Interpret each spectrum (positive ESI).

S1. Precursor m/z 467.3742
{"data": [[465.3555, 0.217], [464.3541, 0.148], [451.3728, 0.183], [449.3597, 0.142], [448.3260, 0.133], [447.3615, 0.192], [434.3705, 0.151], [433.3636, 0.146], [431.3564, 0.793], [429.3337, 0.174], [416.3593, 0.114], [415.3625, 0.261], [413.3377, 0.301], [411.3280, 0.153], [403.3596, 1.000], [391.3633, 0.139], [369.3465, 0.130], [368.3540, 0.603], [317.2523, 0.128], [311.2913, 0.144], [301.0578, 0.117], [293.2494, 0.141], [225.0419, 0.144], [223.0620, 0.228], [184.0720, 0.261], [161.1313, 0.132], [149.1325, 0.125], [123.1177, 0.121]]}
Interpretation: Best ion formula, uncertain: C28H51O5+. Eluted at 9.2 min.

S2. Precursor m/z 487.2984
{"data": [[487.2968, 0.615, "precursor"], [485.3380, 0.070], [485.1134, 0.054], [468.3720, 0.050], [467.3791, 0.048], [432.2445, 0.281, "C25H37O4P+•"], [431.2352, 0.585, "C25H36O4P+"], [377.1821, 0.045], [376.1728, 0.258], [375.1727, 1.000, "C21H28O4P+"], [320.1106, 0.097], [319.1110, 0.475, "C17H20O4P+"], [281.2418, 0.047], [277.2183, 0.055], [264.0468, 0.062], [263.0471, 0.631, "C13H12O4P+"], [184.0764, 0.075]]}
Interpretation: Tentatively CC(C)(C)c1cc2c(c(C(C)(C)C)c1)OP(=O)(O)Oc1c(cc(C(C)(C)C)cc1C(C)(C)C)C2 (C29H43O4P, [M+H]+). Estimated probability 0.54. Eluted at 9.1 min.
Candidates for C29H43O4P [M+H]+, with the chance of each: CC(C)(C)c1cc2c(c(C(C)(C)C)c1)OP(=O)(O)Oc1c(cc(C(C)(C)C)cc1C(C)(C)C)C2, p=0.54 | COP1(=O)Oc2c(cc(C(C)(C)C)cc2C(C)(C)C)-c2cc(C(C)(C)C)cc(C(C)(C)C)c2O1, p=0.03 | CC(C)(C)c1cc(C(C)(C)C)c2cc1Cc1cc(c(C(C)(C)C)cc1C(C)(C)C)OP(=O)(O)O2, p=0.03 | other, p=0.40

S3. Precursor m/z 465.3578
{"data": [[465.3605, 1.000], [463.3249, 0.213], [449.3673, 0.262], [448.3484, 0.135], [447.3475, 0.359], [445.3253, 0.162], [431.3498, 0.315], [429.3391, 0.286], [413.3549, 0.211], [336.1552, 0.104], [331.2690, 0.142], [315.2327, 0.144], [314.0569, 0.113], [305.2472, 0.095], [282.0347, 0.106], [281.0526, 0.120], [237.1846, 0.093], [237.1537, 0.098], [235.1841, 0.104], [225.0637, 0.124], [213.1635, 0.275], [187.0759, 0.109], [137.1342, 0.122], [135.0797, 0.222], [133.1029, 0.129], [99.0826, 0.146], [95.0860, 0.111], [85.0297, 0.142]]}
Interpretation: Best ion formula, uncertain: C28H49O5+. Eluted at 9.1 min.

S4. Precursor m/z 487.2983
{"data": [[487.2990, 0.722, "precursor"], [432.2403, 0.193], [431.2363, 0.769, "C25H36O4P+"], [376.1764, 0.193], [375.1728, 1.000, "C21H28O4P+"], [320.1140, 0.128], [319.1105, 0.449, "C17H20O4P+"], [299.2594, 0.074], [264.0511, 0.085], [263.0471, 0.552, "C13H12O4P+"]]}
Interpretation: Tentatively CC(C)(C)c1cc2c(c(C(C)(C)C)c1)OP(=O)(O)Oc1c(cc(C(C)(C)C)cc1C(C)(C)C)C2 (C29H43O4P, [M+H]+). Likely class: Organic phosphoric acids and derivatives. Estimated probability 0.56. Eluted at 9.1 min.
Candidates for C29H43O4P [M+H]+, with the chance of each: CC(C)(C)c1cc2c(c(C(C)(C)C)c1)OP(=O)(O)Oc1c(cc(C(C)(C)C)cc1C(C)(C)C)C2, p=0.56 | COP1(=O)Oc2c(cc(C(C)(C)C)cc2C(C)(C)C)-c2cc(C(C)(C)C)cc(C(C)(C)C)c2O1, p=0.03 | CC(C)(C)c1cc(C(C)(C)C)c2cc1Cc1cc(c(C(C)(C)C)cc1C(C)(C)C)OP(=O)(O)O2, p=0.03 | other, p=0.38

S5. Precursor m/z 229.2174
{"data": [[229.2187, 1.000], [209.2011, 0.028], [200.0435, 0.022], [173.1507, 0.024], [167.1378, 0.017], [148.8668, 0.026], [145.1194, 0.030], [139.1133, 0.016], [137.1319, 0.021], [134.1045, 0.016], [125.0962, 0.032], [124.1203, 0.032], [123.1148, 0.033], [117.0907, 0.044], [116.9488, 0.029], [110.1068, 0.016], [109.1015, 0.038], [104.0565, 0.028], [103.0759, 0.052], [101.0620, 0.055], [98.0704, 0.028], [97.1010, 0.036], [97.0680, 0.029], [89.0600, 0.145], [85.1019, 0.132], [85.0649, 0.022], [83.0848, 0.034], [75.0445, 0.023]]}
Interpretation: The ion is C14H29O2+. Eluted at 9.0 min.

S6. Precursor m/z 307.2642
{"data": [[307.2655, 1.000, "precursor"], [305.2480, 0.122], [295.1989, 0.073], [277.2130, 0.142], [261.2215, 0.370, "C18H29O+"], [243.2145, 0.177], [233.2286, 0.088, "C17H29+"], [201.1655, 0.131], [177.1326, 0.079], [173.1368, 0.079], [165.1633, 0.079], [163.1507, 0.121], [163.1153, 0.070], [151.1486, 0.113, "C11H19+"], [149.1313, 0.119], [139.1184, 0.073], [137.1384, 0.136], [135.1160, 0.121], [125.0969, 0.095, "C8H13O+"], [123.1171, 0.472, "C9H15+"], [121.1005, 0.312], [109.1012, 0.590, "C8H13+"], [107.0865, 0.079, "C8H11+"], [97.1013, 0.104, "C7H13+"], [95.0866, 0.143, "C7H11+"], [85.0633, 0.075], [83.0857, 0.075, "C6H11+"], [81.0678, 0.119]]}
Interpretation: A weak lead: FA 18:3 ethyl ester, C20H34O2, [M+H]+. Estimated probability 0.50. Eluted at 9.2 min.

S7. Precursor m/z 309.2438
{"data": [[309.2422, 0.318, "precursor"], [307.2041, 0.113], [306.1057, 0.064], [278.2226, 0.156], [277.2181, 1.000, "C18H29O2+"], [277.1804, 0.048], [235.1755, 0.089], [207.1380, 0.103, "C13H19O2+"], [199.1488, 0.052], [180.1475, 0.046], [179.1464, 0.265], [179.0870, 0.043], [167.1071, 0.129, "C10H15O2+"], [161.1366, 0.164], [151.1121, 0.093, "C10H15O+"], [149.1363, 0.042], [149.0968, 0.047, "C10H13O+"], [136.1143, 0.046], [135.1158, 0.109], [123.0807, 0.041, "C8H11O+"], [122.0623, 0.041], [121.1038, 0.043], [99.0800, 0.143, "C6H11O+"], [97.1003, 0.041], [95.0849, 0.051], [91.0550, 0.085, "C7H7+"], [83.0505, 0.052, "C5H7O+"], [81.0706, 0.051, "C6H9+"]]}
Interpretation: Ion C19H33O3+, likely [M+H]+ of C19H32O3; structure open. This scan alone may not settle the call. Estimated probability 0.71. Eluted at 9.1 min.

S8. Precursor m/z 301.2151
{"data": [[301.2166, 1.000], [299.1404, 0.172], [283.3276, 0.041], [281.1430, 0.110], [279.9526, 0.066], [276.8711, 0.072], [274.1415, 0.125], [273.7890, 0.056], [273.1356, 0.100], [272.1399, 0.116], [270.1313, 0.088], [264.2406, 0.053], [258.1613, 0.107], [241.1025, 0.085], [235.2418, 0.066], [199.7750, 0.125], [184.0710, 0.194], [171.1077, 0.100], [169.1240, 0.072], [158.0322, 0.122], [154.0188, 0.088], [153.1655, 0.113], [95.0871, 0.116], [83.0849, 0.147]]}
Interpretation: Small ions: 169.1240 C10H17O2+, 153.1655 C11H21+. No formula scored well. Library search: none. Eluted at 9.1 min.

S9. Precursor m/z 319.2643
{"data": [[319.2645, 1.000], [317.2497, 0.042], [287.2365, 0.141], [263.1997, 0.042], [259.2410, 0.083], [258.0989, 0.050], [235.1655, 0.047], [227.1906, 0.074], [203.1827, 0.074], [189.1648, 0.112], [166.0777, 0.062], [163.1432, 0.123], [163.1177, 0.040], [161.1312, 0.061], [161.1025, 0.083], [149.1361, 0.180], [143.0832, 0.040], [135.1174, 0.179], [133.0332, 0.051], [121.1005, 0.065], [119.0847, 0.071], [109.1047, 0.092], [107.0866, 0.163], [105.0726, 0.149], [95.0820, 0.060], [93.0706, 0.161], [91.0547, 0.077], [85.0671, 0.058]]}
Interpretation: The ion is C21H35O2+. Eluted at 9.2 min.

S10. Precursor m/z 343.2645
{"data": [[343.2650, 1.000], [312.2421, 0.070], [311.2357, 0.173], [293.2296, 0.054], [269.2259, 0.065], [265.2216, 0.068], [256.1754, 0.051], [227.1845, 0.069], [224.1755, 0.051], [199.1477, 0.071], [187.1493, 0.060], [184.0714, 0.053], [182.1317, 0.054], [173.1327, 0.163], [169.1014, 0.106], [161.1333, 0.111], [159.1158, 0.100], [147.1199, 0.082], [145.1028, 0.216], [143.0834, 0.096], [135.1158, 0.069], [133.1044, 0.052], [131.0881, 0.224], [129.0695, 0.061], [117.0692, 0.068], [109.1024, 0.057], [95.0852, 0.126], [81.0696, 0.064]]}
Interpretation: The ion is C23H35O2+. Eluted at 9.2 min.

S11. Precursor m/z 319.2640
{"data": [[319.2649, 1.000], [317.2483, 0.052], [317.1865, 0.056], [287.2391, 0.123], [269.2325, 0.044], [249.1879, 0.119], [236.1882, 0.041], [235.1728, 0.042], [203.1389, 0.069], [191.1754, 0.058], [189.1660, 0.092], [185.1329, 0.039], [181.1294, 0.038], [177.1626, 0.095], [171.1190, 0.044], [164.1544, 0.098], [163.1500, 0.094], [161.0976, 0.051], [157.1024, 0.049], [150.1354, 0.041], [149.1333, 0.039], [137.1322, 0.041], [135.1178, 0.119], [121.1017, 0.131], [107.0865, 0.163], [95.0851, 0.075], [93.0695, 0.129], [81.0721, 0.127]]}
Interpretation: The ion is C21H35O2+. Eluted at 9.1 min.

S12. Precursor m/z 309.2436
{"data": [[309.2411, 0.225, "precursor"], [278.2211, 0.150], [277.2180, 1.000, "C18H29O2+"], [259.2070, 0.054, "C18H27O+"], [231.2071, 0.046], [203.1252, 0.087], [179.1426, 0.044], [151.1121, 0.113, "C10H15O+"], [97.1001, 0.040], [81.0702, 0.063, "C6H9+"]]}
Interpretation: A weak lead: FA 18:3;O methyl ester, C19H32O3, [M+H]+. Estimated probability 0.69. Eluted at 9.1 min.

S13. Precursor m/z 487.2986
{"data": [[487.2986, 0.884, "precursor"], [485.3191, 0.053], [433.2384, 0.046], [432.2411, 0.294], [431.2377, 1.000, "C25H36O4P+"], [376.1793, 0.195], [375.1738, 0.910, "C21H28O4P+"], [375.1262, 0.050], [320.1141, 0.053], [319.1109, 0.565, "C17H20O4P+"], [264.0507, 0.096], [263.0468, 0.423, "C13H12O4P+"]]}
Interpretation: Tentatively CC(C)(C)c1cc2c(c(C(C)(C)C)c1)OP(=O)(O)Oc1c(cc(C(C)(C)C)cc1C(C)(C)C)C2 (C29H43O4P, [M+H]+). Estimated probability 0.56. Eluted at 9.1 min.
Candidates for C29H43O4P [M+H]+, with the chance of each: CC(C)(C)c1cc2c(c(C(C)(C)C)c1)OP(=O)(O)Oc1c(cc(C(C)(C)C)cc1C(C)(C)C)C2, p=0.56 | COP1(=O)Oc2c(cc(C(C)(C)C)cc2C(C)(C)C)-c2cc(C(C)(C)C)cc(C(C)(C)C)c2O1, p=0.03 | CC(C)(C)c1cc(C(C)(C)C)c2cc1Cc1cc(c(C(C)(C)C)cc1C(C)(C)C)OP(=O)(O)O2, p=0.03 | other, p=0.38

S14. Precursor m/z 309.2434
{"data": [[309.2439, 0.224, "precursor"], [307.2266, 0.057], [278.2238, 0.186, "C18H30O2+•"], [277.2167, 1.000, "C18H29O2+"], [259.2076, 0.046, "C18H27O+"], [179.1430, 0.057, "C12H19O+"], [165.1277, 0.048, "C11H17O+"], [161.1377, 0.046], [151.1122, 0.248, "C10H15O+"], [137.0940, 0.041], [133.1076, 0.066], [109.1020, 0.072, "C8H13+"], [95.0866, 0.049, "C7H11+"], [95.0494, 0.095, "C6H7O+"], [93.0680, 0.068], [81.0687, 0.052]]}
Interpretation: A weak lead: FA 18:3;O methyl ester, C19H32O3, [M+H]+. Estimated probability 0.66. Eluted at 9.1 min.

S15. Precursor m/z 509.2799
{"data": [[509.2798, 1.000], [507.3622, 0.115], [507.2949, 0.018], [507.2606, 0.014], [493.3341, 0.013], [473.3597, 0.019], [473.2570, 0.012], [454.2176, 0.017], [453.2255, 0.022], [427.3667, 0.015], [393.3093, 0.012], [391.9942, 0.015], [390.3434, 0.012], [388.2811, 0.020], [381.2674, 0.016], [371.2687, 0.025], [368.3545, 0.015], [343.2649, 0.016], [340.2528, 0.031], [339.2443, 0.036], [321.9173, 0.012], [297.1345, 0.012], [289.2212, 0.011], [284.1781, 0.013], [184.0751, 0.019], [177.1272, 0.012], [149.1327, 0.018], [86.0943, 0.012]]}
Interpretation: Best ion formula, uncertain: C29H43NaO4P+. This ion alone may not settle the call. Eluted at 9.1 min.

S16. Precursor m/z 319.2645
{"data": [[319.2646, 1.000, "precursor"], [287.2383, 0.086, "C20H31O+"], [269.2245, 0.034], [249.1865, 0.089, "C16H25O2+"], [203.1786, 0.042], [191.1815, 0.025, "C14H23+"], [189.1342, 0.026], [177.1640, 0.067, "C13H21+"], [175.1495, 0.080, "C13H19+"], [175.1060, 0.028], [171.1184, 0.038, "C13H15+"], [163.1501, 0.138], [161.1358, 0.052], [149.1327, 0.042, "C11H17+"], [147.1180, 0.058, "C11H15+"], [135.1184, 0.084, "C10H15+"], [133.1015, 0.027, "C10H13+"], [123.1160, 0.027], [121.1015, 0.093, "C9H13+"], [119.0870, 0.037, "C9H11+"], [109.1005, 0.042], [107.0863, 0.073, "C8H11+"], [105.0730, 0.027], [97.1009, 0.028, "C7H13+"], [95.0870, 0.045], [93.0700, 0.093, "C7H9+"], [81.0697, 0.097, "C6H9+"], [79.0549, 0.055, "C6H7+"]]}
Interpretation: The ion is C21H35O2+. Estimated probability 1.00. Eluted at 9.2 min.

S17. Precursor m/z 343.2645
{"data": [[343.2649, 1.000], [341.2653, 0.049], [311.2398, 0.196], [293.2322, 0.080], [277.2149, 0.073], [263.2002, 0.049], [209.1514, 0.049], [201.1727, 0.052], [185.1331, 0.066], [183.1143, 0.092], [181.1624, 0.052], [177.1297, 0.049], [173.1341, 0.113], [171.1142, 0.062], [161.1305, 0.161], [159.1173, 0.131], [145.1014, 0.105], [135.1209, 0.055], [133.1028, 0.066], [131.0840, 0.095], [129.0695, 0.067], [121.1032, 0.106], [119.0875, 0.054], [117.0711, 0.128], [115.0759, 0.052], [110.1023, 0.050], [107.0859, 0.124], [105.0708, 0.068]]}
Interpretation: Best ion formula, uncertain: C23H35O2+. Eluted at 9.2 min.

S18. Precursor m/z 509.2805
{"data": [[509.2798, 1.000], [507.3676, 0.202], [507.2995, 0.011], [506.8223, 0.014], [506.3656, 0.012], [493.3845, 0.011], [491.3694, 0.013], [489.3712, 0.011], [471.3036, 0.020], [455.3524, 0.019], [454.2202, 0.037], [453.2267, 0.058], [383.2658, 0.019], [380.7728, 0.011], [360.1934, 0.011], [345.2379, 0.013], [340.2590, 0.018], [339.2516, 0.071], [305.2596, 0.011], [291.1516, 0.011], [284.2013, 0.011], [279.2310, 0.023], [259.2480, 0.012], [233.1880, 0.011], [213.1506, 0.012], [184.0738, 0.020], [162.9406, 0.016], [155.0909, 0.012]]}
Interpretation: Best ion formula, uncertain: C29H43NaO4P+. This ion alone may not settle the call. Eluted at 9.1 min.

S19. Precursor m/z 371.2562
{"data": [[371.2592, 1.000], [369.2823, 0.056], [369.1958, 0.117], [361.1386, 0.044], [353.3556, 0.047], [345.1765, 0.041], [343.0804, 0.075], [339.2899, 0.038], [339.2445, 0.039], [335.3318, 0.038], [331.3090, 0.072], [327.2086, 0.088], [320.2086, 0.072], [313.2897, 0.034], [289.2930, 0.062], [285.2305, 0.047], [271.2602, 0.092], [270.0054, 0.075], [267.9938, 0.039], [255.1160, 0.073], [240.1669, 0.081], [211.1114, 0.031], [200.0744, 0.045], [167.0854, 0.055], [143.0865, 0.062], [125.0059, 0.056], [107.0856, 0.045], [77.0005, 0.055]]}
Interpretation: Best ion formula, uncertain: C22H36NaO3+. This ion alone may not settle the call. Eluted at 9.2 min.

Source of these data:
Species: Homo sapiens
Instrument: maXis 4G
Preparation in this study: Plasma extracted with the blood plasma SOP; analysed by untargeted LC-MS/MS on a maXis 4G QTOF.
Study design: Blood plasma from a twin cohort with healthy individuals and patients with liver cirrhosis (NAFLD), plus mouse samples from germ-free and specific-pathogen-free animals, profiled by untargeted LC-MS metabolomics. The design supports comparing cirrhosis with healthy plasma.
Clinical group: healthy
Material: blood plasma
Study: Nobel twin study blood plasma
Tags: blood, serum, twins, NAFLD, Cirrhosis
